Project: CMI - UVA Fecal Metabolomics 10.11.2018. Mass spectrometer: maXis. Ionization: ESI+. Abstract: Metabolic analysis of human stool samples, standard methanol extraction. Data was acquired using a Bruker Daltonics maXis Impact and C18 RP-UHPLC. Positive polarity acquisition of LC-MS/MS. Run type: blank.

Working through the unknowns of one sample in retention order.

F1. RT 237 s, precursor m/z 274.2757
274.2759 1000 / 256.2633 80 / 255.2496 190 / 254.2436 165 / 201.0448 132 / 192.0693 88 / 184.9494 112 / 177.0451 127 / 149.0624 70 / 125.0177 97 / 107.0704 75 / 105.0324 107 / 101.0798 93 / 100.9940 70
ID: Tentative composition C16H36NO2+. This scan alone may not settle the call.

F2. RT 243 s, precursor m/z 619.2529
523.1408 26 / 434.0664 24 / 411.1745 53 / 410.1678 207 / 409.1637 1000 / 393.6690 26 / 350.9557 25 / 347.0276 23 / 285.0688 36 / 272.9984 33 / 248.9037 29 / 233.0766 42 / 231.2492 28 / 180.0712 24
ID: Tentative composition C33H40NaO10+. (p = 0.55)

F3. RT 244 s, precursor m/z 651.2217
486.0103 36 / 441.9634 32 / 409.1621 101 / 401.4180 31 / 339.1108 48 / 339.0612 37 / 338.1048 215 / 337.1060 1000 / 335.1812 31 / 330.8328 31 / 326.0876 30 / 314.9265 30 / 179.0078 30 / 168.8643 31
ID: Tentative composition C36H36NaO10+. (p = 0.54)
